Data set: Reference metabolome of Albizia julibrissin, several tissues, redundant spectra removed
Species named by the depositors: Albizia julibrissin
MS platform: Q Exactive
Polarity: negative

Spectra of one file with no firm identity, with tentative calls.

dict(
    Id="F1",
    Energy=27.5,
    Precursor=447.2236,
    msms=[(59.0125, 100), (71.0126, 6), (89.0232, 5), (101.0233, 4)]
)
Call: Best ion formula, uncertain: C21H35O10-. The call may need more than this one scan.

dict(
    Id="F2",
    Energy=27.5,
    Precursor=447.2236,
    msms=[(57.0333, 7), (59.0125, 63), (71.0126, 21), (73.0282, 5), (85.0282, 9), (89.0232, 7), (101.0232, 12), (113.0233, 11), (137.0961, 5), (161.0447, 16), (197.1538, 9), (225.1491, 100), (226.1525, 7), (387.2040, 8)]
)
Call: Likely formula C19H32O8 ([M+CH3COO]-, ion C21H35O10-).
Peaks: 225.1491 C13H21O3-; 161.0447 C6H9O5-

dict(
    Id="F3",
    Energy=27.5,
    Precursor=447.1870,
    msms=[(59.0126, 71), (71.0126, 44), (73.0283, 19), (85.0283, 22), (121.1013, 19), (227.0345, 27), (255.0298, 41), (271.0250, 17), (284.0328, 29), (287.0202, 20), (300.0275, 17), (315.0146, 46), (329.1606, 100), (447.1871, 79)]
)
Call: Best ion formula, uncertain: C20H31O11-.

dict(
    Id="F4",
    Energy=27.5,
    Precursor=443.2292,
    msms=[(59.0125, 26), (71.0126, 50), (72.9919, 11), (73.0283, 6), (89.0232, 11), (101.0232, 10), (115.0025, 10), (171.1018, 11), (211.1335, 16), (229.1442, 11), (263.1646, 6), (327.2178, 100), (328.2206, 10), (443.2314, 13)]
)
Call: Formula candidates: C23H31N4O5- 0.19. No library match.

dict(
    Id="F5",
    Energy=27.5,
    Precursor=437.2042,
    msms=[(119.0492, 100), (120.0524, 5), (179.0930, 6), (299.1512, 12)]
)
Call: Best ion formula, uncertain: C20H29N4O7-.
Peaks: 119.0492 C6H5N3-•

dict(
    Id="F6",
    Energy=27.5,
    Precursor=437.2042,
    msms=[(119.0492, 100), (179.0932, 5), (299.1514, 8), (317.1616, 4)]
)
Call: Best ion formula, uncertain: C20H29N4O7-.
Peaks: 299.1514 C16H19N4O2-; 119.0492 C6H5N3-•

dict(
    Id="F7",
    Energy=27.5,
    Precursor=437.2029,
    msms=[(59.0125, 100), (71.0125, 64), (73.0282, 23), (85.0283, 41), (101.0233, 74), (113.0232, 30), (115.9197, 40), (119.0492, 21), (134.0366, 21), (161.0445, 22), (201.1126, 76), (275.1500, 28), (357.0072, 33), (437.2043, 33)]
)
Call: Composition C19H33O11-; not identified further.

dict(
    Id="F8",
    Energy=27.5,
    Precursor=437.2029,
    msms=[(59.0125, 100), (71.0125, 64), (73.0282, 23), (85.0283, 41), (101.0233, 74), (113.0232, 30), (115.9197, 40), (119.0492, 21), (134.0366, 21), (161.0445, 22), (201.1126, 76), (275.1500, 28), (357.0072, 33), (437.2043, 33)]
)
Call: Composition C19H33O11-; not identified further.

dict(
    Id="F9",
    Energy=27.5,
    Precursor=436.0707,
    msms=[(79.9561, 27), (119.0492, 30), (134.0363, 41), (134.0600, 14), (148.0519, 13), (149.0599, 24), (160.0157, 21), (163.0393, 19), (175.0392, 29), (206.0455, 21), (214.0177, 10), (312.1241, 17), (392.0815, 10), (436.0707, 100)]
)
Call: Mass differences fit CO2 to 392.0815. No formula scored well. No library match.

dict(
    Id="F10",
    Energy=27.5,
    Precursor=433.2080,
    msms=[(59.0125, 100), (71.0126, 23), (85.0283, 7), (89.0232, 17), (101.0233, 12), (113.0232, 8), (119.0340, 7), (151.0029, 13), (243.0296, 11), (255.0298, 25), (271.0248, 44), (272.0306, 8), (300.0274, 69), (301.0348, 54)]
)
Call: Composition C20H33O10-; not identified further.

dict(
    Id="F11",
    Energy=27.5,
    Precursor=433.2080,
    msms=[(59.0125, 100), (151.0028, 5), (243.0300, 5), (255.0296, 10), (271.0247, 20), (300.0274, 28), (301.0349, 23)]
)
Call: Composition C20H33O10-; not identified further.

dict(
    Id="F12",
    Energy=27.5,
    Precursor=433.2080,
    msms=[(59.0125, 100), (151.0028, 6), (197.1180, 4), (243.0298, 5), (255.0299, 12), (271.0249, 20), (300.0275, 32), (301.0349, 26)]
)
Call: Composition C20H33O10-; not identified further.

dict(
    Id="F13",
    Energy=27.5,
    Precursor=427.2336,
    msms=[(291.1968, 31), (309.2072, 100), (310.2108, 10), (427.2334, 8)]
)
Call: Likely formula C22H36O8 ([M-H]-, ion C22H35O8-).
Peaks: 427.2334 precursor; 309.2072 C18H29O4-; 291.1968 C18H27O3-

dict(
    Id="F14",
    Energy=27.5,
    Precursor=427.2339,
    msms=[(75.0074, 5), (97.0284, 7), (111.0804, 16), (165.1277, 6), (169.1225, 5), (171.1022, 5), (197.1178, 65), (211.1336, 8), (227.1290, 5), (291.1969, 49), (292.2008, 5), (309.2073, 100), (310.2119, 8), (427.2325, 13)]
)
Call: Likely formula C22H36O8 ([M-H]-, ion C22H35O8-).
Peaks: 427.2325 precursor; 309.2073 C18H29O4-; 291.1969 C18H27O3-; 227.1290 C12H19O4-; 211.1336 C12H19O3-; 197.1178 C11H17O3-; 171.1022 C9H15O3-; 165.1277 C11H17O-

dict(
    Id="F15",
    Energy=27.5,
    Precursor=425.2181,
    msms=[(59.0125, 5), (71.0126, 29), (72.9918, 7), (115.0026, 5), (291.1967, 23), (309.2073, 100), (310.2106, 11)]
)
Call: Likely formula C22H34O8 ([M-H]-, ion C22H33O8-).
Peaks: 309.2073 C18H29O4-; 291.1967 C18H27O3-

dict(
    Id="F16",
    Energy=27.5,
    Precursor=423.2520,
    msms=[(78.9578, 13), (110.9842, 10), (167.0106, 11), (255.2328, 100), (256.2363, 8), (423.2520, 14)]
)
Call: Formula candidates: C20H40O7P- 0.29. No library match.

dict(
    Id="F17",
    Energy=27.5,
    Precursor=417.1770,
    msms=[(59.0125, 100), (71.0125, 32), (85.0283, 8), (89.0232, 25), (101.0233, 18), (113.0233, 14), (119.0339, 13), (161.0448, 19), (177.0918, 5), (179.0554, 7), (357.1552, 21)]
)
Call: Best ion formula, uncertain: C19H29O10-. The call may need more than this one scan.

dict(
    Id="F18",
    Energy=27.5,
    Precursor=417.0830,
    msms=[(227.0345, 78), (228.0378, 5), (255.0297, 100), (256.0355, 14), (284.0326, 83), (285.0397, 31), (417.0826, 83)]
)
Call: [M-H]- of C20H18O10; probably Juglanin, O=c1c(OC2OC(CO)C(O)C2O)c(-c2ccc(O)cc2)oc2cc(O)cc(O)c12 or a near isomer.
Peaks: 417.0826 precursor; 285.0397 C15H9O6-; 284.0326 C15H8O6-•; 227.0345 C13H7O4-
Structure candidates for C20H18O10 [M-H]-, most likely first: Juglanin, O=c1c(OC2OC(CO)C(O)C2O)c(-c2ccc(O)cc2)oc2cc(O)cc(O)c12: 20%; Kaempferol-3-O-arabinoside, O=c1c(OC2OCC(O)C(O)C2O)c(-c2ccc(O)cc2)oc2cc(O)cc(O)c12: 14%; not listed: 66%

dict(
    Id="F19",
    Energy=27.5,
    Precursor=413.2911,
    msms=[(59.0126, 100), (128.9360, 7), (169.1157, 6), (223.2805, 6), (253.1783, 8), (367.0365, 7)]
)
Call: Likely formula C23H42O6 ([M-H]-, ion C23H41O6-).

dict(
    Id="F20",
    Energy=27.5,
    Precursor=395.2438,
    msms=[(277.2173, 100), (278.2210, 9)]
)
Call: Best ion formula, uncertain: C22H35O6-.
Peaks: 277.2173 C18H29O2-

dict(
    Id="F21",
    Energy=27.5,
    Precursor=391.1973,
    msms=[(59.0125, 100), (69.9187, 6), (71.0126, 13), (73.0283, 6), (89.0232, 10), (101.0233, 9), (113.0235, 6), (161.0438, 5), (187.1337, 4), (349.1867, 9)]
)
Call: Best ion formula, uncertain: C18H31O9-. The call may need more than this one scan.

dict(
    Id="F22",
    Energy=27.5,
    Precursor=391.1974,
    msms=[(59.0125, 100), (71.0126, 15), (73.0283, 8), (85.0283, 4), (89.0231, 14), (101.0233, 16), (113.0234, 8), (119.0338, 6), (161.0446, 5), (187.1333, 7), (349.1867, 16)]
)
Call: Best ion formula, uncertain: C18H31O9-. The call may need more than this one scan.

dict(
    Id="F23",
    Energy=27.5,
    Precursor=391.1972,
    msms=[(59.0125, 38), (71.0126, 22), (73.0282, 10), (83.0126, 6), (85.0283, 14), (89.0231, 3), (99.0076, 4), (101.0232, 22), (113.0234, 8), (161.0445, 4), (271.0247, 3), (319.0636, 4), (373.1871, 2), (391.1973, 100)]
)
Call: Likely formula C18H32O9 ([M-H]-, ion C18H31O9-).

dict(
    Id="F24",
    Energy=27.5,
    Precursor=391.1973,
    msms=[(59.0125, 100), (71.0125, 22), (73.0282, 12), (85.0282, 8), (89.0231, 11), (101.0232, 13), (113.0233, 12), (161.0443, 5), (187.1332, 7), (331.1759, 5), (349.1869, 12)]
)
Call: Best ion formula, uncertain: C18H31O9-. The call may need more than this one scan.

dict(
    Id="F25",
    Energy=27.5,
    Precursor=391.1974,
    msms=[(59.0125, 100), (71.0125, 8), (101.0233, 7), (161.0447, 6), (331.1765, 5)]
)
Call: Best ion formula, uncertain: C18H31O9-. The call may need more than this one scan.

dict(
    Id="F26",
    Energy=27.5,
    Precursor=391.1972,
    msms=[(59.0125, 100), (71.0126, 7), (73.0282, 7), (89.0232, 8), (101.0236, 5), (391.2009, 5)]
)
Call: Best ion formula, uncertain: C18H31O9-. The call may need more than this one scan.

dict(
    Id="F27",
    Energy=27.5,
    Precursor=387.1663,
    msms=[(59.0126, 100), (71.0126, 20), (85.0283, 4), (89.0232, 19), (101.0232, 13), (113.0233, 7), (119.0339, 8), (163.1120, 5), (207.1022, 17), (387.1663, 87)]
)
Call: Best ion formula, uncertain: C18H27O9-. The call may need more than this one scan.

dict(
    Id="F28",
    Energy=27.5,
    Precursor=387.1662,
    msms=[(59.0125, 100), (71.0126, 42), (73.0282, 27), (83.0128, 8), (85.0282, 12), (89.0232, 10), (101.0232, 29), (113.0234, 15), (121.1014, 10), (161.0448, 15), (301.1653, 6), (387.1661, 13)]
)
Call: Best ion formula, uncertain: C18H27O9-. The call may need more than this one scan.

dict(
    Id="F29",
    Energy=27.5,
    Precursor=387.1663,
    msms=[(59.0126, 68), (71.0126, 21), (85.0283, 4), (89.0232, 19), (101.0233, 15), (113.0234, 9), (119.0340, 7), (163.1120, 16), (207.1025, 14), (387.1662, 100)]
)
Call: Best ion formula, uncertain: C18H27O9-. The call may need more than this one scan.
